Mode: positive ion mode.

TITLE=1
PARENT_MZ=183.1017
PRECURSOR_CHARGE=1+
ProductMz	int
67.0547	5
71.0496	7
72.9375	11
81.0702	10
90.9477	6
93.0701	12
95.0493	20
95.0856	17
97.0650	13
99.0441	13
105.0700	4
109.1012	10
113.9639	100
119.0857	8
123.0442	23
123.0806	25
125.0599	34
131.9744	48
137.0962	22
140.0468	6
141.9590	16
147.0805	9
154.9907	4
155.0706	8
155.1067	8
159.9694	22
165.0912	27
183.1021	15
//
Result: C10H15O3+; most likely C10H14O3 as [M+H]+. No structure assigned. It comes off at 4.5 min.
Peaks:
m/z 67.0547 C5H7+ (C5H8O3 lost)
m/z 71.0496 C4H7O+ (C6H8O2 lost)
m/z 81.0702 C6H9+ (C4H6O3 lost)
m/z 93.0701 C7H9+ (C3H6O3 lost)
m/z 95.0493 C6H7O+ (C4H8O2 lost)
m/z 95.0856 C7H11+ (C3H4O3 lost)
m/z 97.0650 C6H9O+ (C4H6O2 lost)
m/z 99.0441 C5H7O2+ (C5H8O lost)
m/z 109.1012 C8H13+ (C2H2O3 lost)
m/z 119.0857 C9H11+ (CH2O2 + H2O lost)
m/z 123.0442 C7H7O2+ (C3H8O lost)
m/z 125.0599 C7H9O2+ (C3H6O lost)
m/z 137.0962 C9H13O+ (CH2O2 lost)
m/z 147.0805 C10H11O+ (2 H2O lost)
m/z 155.0706 C8H11O3+ (C2H4 lost)
m/z 155.1067 C9H15O2+ (CO lost)
m/z 165.0912 C10H13O2+ (H2O lost)
m/z 183.1021 C10H15O3+ precursor

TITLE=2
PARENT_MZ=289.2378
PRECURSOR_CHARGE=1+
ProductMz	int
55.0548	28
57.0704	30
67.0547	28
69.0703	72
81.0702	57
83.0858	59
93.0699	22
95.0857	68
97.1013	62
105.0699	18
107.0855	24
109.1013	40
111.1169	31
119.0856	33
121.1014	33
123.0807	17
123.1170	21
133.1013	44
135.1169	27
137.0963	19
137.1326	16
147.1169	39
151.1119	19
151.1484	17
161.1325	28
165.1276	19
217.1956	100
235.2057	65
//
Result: C16H33O4+; most likely C16H32O4 as [M+H]+. No structure assigned. Likely class: Fatty Acyls. It comes off at 4.5 min.
Peaks:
m/z 55.0548 C4H7+
m/z 57.0704 C4H9+
m/z 67.0547 C5H7+
m/z 69.0703 C5H9+
m/z 81.0702 C6H9+
m/z 83.0858 C6H11+
m/z 93.0699 C7H9+ (C9H24O4 lost)
m/z 95.0857 C7H11+ (C9H22O4 lost)
m/z 97.1013 C7H13+ (C9H20O4 lost)
m/z 105.0699 C8H9+ (C8H24O4 lost)
m/z 107.0855 C8H11+ (C8H22O4 lost)
m/z 109.1013 C8H13+ (C8H20O4 lost)
m/z 111.1169 C8H15+ (C8H18O4 lost)
m/z 119.0856 C9H11+ (C7H22O4 lost)
m/z 123.1170 C9H15+ (C7H18O4 lost)
m/z 135.1169 C10H15+ (C6H18O4 lost)
m/z 137.0963 C9H13O+ (C7H20O3 lost)
m/z 137.1326 C10H17+ (C6H16O4 lost)
m/z 147.1169 C11H15+ (C5H18O4 lost)
m/z 151.1119 C10H15O+ (C6H18O3 lost)
m/z 151.1484 C11H19+ (C5H14O4 lost)
m/z 217.1956 C16H25+ (H8O4 lost)
m/z 235.2057 C16H27O+ (3 H2O lost)
Candidates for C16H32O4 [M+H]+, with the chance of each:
10,16-dihydroxyhexadecanoic acid, O=C(O)CCCCCCCCC(O)CCCCCCO: 13%
9,16-dihydroxy-palmitic acid, O=C(O)CCCCCCCC(O)CCCCCCCO: 5%
11,16-dihydroxyhexadecanoic acid, O=C(O)CCCCCCCCCC(O)CCCCCO: 3%
something else: 79%

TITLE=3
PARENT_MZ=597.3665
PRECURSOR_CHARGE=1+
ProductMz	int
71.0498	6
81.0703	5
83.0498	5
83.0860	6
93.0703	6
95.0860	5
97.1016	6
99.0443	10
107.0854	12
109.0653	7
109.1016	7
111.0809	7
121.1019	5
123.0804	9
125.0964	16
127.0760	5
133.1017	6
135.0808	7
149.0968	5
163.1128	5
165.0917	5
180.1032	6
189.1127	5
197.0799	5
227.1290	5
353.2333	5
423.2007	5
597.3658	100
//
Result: Tentatively Stercobilinogen, CCC1C(=O)NC(Cc2[nH]c(Cc3[nH]c(CC4NC(=O)C(C)C4CC)c(C)c3CCC(=O)O)c(CCC(=O)O)c2C)C1C (C33H48N4O6, [M+H]+). A better scan would help confirm this. It comes off at 4.5 min.
Peaks:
m/z 71.0498 C4H7O+
m/z 81.0703 C6H9+
m/z 83.0498 C5H7O+
m/z 83.0860 C6H11+
m/z 93.0703 C7H9+
m/z 95.0860 C7H11+
m/z 97.1016 C7H13+
m/z 99.0443 C5H7O2+
m/z 107.0854 C8H11+
m/z 109.0653 C7H9O+
m/z 109.1016 C8H13+
m/z 111.0809 C7H11O+
m/z 127.0760 C7H11O2+
m/z 135.0808 C9H11O+
m/z 149.0968 C10H13O+
m/z 163.1128 C11H15O+
m/z 165.0917 C10H13O2+
m/z 180.1032 C10H14NO2+
m/z 423.2007 C23H27N4O4+ (C10H22O2 lost)
m/z 597.3658 C33H49N4O6+ precursor
Candidates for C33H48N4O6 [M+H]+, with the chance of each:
Stercobilinogen, CCC1C(=O)NC(Cc2[nH]c(Cc3[nH]c(CC4NC(=O)C(C)C4CC)c(C)c3CCC(=O)O)c(CCC(=O)O)c2C)C1C: 65%
something else: 35%

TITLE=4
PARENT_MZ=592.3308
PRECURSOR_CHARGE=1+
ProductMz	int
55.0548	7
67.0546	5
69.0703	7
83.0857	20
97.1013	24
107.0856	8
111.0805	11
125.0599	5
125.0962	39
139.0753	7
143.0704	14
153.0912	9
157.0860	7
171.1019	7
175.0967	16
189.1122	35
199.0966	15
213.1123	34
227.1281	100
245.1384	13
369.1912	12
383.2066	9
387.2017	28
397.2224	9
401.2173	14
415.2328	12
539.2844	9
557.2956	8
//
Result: Tentative composition C28H50NO12+. It comes off at 4.6 min.
Peaks:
m/z 55.0548 C4H7+
m/z 67.0546 C5H7+
m/z 69.0703 C5H9+
m/z 83.0857 C6H11+
m/z 97.1013 C7H13+
m/z 107.0856 C8H11+
m/z 111.0805 C7H11O+
m/z 125.0599 C7H9O2+
m/z 139.0753 C8H11O2+
m/z 143.0704 C7H11O3+
m/z 153.0912 C9H13O2+
m/z 157.0860 C8H13O3+
m/z 171.1019 C9H15O3+
m/z 175.0967 C8H15O4+
m/z 189.1122 C9H17O4+
m/z 199.0966 C10H15O4+
m/z 213.1123 C11H17O4+
m/z 227.1281 C12H19O4+
m/z 245.1384 C12H21O5+
m/z 369.1912 C19H29O7+
m/z 383.2066 C20H31O7+
m/z 387.2017 C19H31O8+
m/z 397.2224 C21H33O7+ (C7H17NO5 lost)
m/z 401.2173 C20H33O8+ (C8H17NO4 lost)
m/z 415.2328 C21H35O8+ (C7H15NO4 lost)
m/z 539.2844 C28H43O10+ (2 H2O + NH3 lost)
m/z 557.2956 C28H45O11+ (H2O + NH3 lost)

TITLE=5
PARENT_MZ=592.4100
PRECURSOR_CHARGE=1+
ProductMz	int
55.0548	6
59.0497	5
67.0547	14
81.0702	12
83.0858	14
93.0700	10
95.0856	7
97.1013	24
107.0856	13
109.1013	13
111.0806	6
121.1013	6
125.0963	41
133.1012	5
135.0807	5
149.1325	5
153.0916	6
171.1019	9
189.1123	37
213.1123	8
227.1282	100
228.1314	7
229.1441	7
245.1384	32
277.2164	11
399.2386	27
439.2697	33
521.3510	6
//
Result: Small ions: 149.1325 C11H17+, 109.1013 C8H13+, 107.0856 C8H11+, 97.1013 C7H13+, 95.0856 C7H11+, 93.0700 C7H9+, 83.0858 C6H11+, 81.0702 C6H9+, 67.0547 C5H7+, 59.0497 C3H7O+, 55.0548 C4H7+. It comes off at 4.5 min.

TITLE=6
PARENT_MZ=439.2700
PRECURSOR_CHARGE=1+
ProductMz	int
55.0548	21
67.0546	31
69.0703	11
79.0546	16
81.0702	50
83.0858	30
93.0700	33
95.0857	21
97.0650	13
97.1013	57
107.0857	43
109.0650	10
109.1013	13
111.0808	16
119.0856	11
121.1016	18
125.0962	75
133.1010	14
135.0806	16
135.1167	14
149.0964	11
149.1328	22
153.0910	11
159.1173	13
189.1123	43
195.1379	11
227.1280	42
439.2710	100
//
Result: Tentative composition C24H39O7+. It comes off at 4.5 min.
Peaks:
m/z 55.0548 C4H7+
m/z 67.0546 C5H7+
m/z 69.0703 C5H9+
m/z 79.0546 C6H7+
m/z 81.0702 C6H9+
m/z 83.0858 C6H11+
m/z 93.0700 C7H9+
m/z 95.0857 C7H11+
m/z 97.0650 C6H9O+
m/z 97.1013 C7H13+
m/z 107.0857 C8H11+
m/z 109.0650 C7H9O+
m/z 109.1013 C8H13+
m/z 111.0808 C7H11O+
m/z 119.0856 C9H11+
m/z 135.0806 C9H11O+
m/z 135.1167 C10H15+
m/z 149.0964 C10H13O+
m/z 149.1328 C11H17+
m/z 153.0910 C9H13O2+
m/z 159.1173 C12H15+
m/z 189.1123 C9H17O4+
m/z 195.1379 C12H19O2+
m/z 227.1280 C12H19O4+
m/z 439.2710 C24H39O7+ precursor

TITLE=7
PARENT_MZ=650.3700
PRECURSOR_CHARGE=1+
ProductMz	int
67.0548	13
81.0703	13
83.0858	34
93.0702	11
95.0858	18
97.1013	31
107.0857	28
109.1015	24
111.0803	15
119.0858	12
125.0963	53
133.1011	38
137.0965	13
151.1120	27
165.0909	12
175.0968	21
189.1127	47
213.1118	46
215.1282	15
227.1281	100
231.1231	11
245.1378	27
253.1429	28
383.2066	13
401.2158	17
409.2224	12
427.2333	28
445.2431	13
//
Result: Tentative composition C31H56NO13+. It comes off at 4.5 min.
Peaks:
m/z 67.0548 C5H7+
m/z 81.0703 C6H9+
m/z 83.0858 C6H11+
m/z 93.0702 C7H9+
m/z 95.0858 C7H11+
m/z 97.1013 C7H13+
m/z 107.0857 C8H11+
m/z 109.1015 C8H13+
m/z 111.0803 C7H11O+
m/z 119.0858 C9H11+
m/z 137.0965 C9H13O+
m/z 151.1120 C10H15O+
m/z 165.0909 C10H13O2+
m/z 175.0968 C8H15O4+
m/z 189.1127 C9H17O4+
m/z 213.1118 C11H17O4+
m/z 215.1282 C11H19O4+
m/z 227.1281 C12H19O4+
m/z 231.1231 C11H19O5+
m/z 245.1378 C12H21O5+
m/z 253.1429 C14H21O4+
m/z 383.2066 C20H31O7+
m/z 401.2158 C20H33O8+
m/z 427.2333 C22H35O8+
m/z 445.2431 C22H37O9+

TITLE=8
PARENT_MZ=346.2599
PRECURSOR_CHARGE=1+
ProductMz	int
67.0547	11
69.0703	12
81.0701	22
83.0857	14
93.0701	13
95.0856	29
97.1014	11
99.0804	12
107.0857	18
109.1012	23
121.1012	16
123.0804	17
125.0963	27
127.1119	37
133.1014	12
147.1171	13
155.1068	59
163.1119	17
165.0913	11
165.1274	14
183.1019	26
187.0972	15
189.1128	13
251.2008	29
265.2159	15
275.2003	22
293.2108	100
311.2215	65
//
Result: C18H36NO5+; most likely C18H32O5 as [M+NH4]+. No structure assigned. It comes off at 4.5 min.
Peaks:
m/z 67.0547 C5H7+
m/z 69.0703 C5H9+
m/z 81.0701 C6H9+
m/z 83.0857 C6H11+
m/z 93.0701 C7H9+
m/z 95.0856 C7H11+
m/z 97.1014 C7H13+
m/z 99.0804 C6H11O+
m/z 107.0857 C8H11+
m/z 109.1012 C8H13+
m/z 127.1119 C8H15O+
m/z 147.1171 C11H15+ (C7H21NO5 lost)
m/z 155.1068 C9H15O2+ (C9H21NO3 lost)
m/z 163.1119 C11H15O+ (C7H21NO4 lost)
m/z 165.0913 C10H13O2+ (C8H23NO3 lost)
m/z 165.1274 C11H17O+ (C7H19NO4 lost)
m/z 183.1019 C10H15O3+ (C8H21NO2 lost)
m/z 187.0972 C9H15O4+ (C9H21NO lost)
m/z 189.1128 C9H17O4+ (C9H19NO lost)
m/z 251.2008 C16H27O2+ (C2H9NO3 lost)
m/z 265.2159 C17H29O2+ (CH7NO3 lost)
m/z 275.2003 C18H27O2+ (H9NO3 lost)
m/z 293.2108 C18H29O3+ (2 H2O + NH3 lost)
m/z 311.2215 C18H31O4+ (H2O + NH3 lost)

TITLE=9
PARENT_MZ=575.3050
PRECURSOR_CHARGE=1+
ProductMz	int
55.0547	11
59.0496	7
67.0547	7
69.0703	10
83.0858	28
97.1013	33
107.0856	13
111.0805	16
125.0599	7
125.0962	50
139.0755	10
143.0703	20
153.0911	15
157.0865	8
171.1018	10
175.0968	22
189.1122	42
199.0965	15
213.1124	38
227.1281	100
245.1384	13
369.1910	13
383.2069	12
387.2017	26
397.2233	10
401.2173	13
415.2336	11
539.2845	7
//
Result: Tentative composition C28H47O12+. It comes off at 4.6 min.
Peaks:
m/z 55.0547 C4H7+
m/z 59.0496 C3H7O+
m/z 67.0547 C5H7+
m/z 69.0703 C5H9+
m/z 83.0858 C6H11+
m/z 97.1013 C7H13+
m/z 107.0856 C8H11+
m/z 111.0805 C7H11O+
m/z 125.0599 C7H9O2+
m/z 139.0755 C8H11O2+
m/z 143.0703 C7H11O3+
m/z 153.0911 C9H13O2+
m/z 157.0865 C8H13O3+
m/z 171.1018 C9H15O3+
m/z 175.0968 C8H15O4+
m/z 189.1122 C9H17O4+
m/z 199.0965 C10H15O4+
m/z 213.1124 C11H17O4+
m/z 227.1281 C12H19O4+
m/z 245.1384 C12H21O5+
m/z 369.1910 C19H29O7+
m/z 383.2069 C20H31O7+ (C8H16O5 lost)
m/z 387.2017 C19H31O8+ (C9H16O4 lost)
m/z 397.2233 C21H33O7+ (C7H14O5 lost)
m/z 401.2173 C20H33O8+ (C8H14O4 lost)
m/z 415.2336 C21H35O8+ (C7H12O4 lost)
m/z 539.2845 C28H43O10+ (2 H2O lost)

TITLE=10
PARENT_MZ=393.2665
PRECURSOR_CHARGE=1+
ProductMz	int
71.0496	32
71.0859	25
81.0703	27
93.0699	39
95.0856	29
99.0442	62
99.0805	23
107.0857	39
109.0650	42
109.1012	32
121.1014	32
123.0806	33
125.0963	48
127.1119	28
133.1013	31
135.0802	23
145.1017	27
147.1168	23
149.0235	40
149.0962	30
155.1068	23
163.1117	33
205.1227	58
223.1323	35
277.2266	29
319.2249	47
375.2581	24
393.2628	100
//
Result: Tentative composition C23H37O5+. It comes off at 4.5 min.
Peaks:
m/z 71.0496 C4H7O+
m/z 71.0859 C5H11+
m/z 81.0703 C6H9+
m/z 93.0699 C7H9+
m/z 95.0856 C7H11+
m/z 99.0442 C5H7O2+
m/z 99.0805 C6H11O+
m/z 107.0857 C8H11+
m/z 109.0650 C7H9O+
m/z 109.1012 C8H13+
m/z 127.1119 C8H15O+
m/z 135.0802 C9H11O+
m/z 145.1017 C11H13+
m/z 147.1168 C11H15+
m/z 149.0235 C8H5O3+
m/z 149.0962 C10H13O+
m/z 155.1068 C9H15O2+
m/z 163.1117 C11H15O+
m/z 205.1227 C13H17O2+ (C10H20O3 lost)
m/z 223.1323 C13H19O3+ (C10H18O2 lost)
m/z 319.2249 C20H31O3+ (C3H6O2 lost)
m/z 393.2628 C23H37O5+ precursor

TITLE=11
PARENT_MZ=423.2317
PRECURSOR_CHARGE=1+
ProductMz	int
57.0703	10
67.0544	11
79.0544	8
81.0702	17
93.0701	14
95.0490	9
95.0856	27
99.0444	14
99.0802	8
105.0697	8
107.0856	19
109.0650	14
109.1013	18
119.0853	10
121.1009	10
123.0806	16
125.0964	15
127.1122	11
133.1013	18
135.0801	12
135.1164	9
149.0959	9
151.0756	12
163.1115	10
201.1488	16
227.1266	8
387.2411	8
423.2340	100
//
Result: Tentative formulas, best first: C30H31O2+, score 0.52; C22H35N2O4S+, score 0.31; C18H35N2O9+, score 0.11. Under C30H31O2+: peaks explained: 163.1115 C11H15O+, 151.0756 C9H11O2+, 149.0959 C10H13O+, 135.1164 C10H15+, 135.0801 C9H11O+, 127.1122 C8H15O+, 119.0853 C9H11+, 109.1013 C8H13+, 109.0650 C7H9O+, 107.0856 C8H11+, 105.0697 C8H9+, 99.0802 C6H11O+, 99.0444 C5H7O2+, 95.0856 C7H11+, 95.0490 C6H7O+, 93.0701 C7H9+, 81.0702 C6H9+, 79.0544 C6H7+, 67.0544 C5H7+, 57.0703 C4H9+. It comes off at 4.5 min.

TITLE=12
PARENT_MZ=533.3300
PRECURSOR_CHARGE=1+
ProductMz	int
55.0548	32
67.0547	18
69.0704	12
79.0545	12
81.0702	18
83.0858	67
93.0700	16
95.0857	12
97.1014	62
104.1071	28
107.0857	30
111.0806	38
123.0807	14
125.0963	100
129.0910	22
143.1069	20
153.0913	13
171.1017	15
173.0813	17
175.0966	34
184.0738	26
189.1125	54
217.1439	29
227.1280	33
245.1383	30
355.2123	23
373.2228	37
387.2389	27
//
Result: Tentative composition C27H49O10+. It comes off at 4.5 min.
Peaks:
m/z 55.0548 C4H7+
m/z 67.0547 C5H7+
m/z 69.0704 C5H9+
m/z 79.0545 C6H7+
m/z 81.0702 C6H9+
m/z 83.0858 C6H11+
m/z 93.0700 C7H9+
m/z 95.0857 C7H11+
m/z 97.1014 C7H13+
m/z 107.0857 C8H11+
m/z 111.0806 C7H11O+
m/z 129.0910 C7H13O2+
m/z 143.1069 C8H15O2+
m/z 153.0913 C9H13O2+
m/z 171.1017 C9H15O3+
m/z 173.0813 C8H13O4+
m/z 175.0966 C8H15O4+
m/z 184.0738 C9H12O4+•
m/z 189.1125 C9H17O4+
m/z 217.1439 C11H21O4+
m/z 227.1280 C12H19O4+
m/z 245.1383 C12H21O5+
m/z 355.2123 C19H31O6+ (C8H18O4 lost)
m/z 373.2228 C19H33O7+ (C8H16O3 lost)
m/z 387.2389 C20H35O7+ (C7H14O3 lost)

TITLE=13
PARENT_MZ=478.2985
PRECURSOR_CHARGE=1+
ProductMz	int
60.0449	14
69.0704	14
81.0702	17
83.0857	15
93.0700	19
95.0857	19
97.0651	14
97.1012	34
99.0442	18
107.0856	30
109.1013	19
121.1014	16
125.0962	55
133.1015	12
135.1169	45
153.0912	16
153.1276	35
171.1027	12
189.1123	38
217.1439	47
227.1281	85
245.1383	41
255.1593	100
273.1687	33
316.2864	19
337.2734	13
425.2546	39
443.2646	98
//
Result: Tentative composition C23H44NO9+. It comes off at 4.5 min.
Peaks:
m/z 69.0704 C5H9+
m/z 81.0702 C6H9+
m/z 83.0857 C6H11+
m/z 93.0700 C7H9+
m/z 95.0857 C7H11+
m/z 97.0651 C6H9O+
m/z 97.1012 C7H13+
m/z 99.0442 C5H7O2+
m/z 107.0856 C8H11+
m/z 109.1013 C8H13+
m/z 135.1169 C10H15+
m/z 153.0912 C9H13O2+
m/z 153.1276 C10H17O+
m/z 171.1027 C9H15O3+
m/z 189.1123 C9H17O4+
m/z 217.1439 C11H21O4+
m/z 227.1281 C12H19O4+
m/z 245.1383 C12H21O5+
m/z 255.1593 C14H23O4+
m/z 273.1687 C14H25O5+
m/z 316.2864 C18H38NO3+ (C5H6O6 lost)
m/z 337.2734 C21H37O3+ (C2H7NO6 lost)
m/z 425.2546 C23H37O7+ (2 H2O + NH3 lost)
m/z 443.2646 C23H39O8+ (H2O + NH3 lost)

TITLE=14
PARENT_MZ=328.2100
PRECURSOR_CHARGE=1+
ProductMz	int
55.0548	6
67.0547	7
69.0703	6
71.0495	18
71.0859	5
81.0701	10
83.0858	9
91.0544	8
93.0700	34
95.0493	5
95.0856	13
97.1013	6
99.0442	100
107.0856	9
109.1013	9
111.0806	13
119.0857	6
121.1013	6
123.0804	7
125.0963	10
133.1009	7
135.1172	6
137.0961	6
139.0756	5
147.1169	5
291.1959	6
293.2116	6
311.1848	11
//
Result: Tentative composition C17H30NO5+. A better scan would help confirm this. It comes off at 4.5 min.
Peaks:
m/z 55.0548 C4H7+
m/z 67.0547 C5H7+
m/z 69.0703 C5H9+
m/z 71.0495 C4H7O+
m/z 71.0859 C5H11+
m/z 81.0701 C6H9+
m/z 83.0858 C6H11+
m/z 91.0544 C7H7+
m/z 93.0700 C7H9+
m/z 95.0493 C6H7O+
m/z 95.0856 C7H11+
m/z 97.1013 C7H13+
m/z 99.0442 C5H7O2+
m/z 107.0856 C8H11+
m/z 109.1013 C8H13+
m/z 111.0806 C7H11O+
m/z 119.0857 C9H11+
m/z 135.1172 C10H15+ (C7H15NO5 lost)
m/z 137.0961 C9H13O+ (C8H17NO4 lost)
m/z 139.0756 C8H11O2+ (C9H19NO3 lost)
m/z 147.1169 C11H15+ (C6H15NO5 lost)
m/z 311.1848 C17H27O5+ (NH3 lost)

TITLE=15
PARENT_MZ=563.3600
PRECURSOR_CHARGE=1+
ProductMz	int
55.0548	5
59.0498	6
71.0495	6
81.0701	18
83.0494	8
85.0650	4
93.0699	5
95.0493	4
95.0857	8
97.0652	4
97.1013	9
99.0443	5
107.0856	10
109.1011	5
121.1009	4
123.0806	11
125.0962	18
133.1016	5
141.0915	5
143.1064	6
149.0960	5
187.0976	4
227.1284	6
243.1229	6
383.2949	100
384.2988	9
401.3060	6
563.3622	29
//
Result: Tentative formulas, best first: C32H51O8+, score 0.26. Mass differences fit C6H12O6 to 383.2949. Small ions: 109.1011 C8H13+, 107.0856 C8H11+, 97.1013 C7H13+, 95.0857 C7H11+, 81.0701 C6H9+, 59.0498 C3H7O+, 55.0548 C4H7+. It comes off at 4.5 min.

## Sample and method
Organism: Homo sapiens
Mass spectrometer: Q Exactive
Study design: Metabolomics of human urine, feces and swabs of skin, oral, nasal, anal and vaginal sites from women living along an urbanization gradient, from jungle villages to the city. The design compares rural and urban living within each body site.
Method: C18 positive ESI, Q Exactive
Extract: ethanol-water (9:1)
Clinical group: healthy
Material: vagina
Study: Amerindians UrbanizationGradient
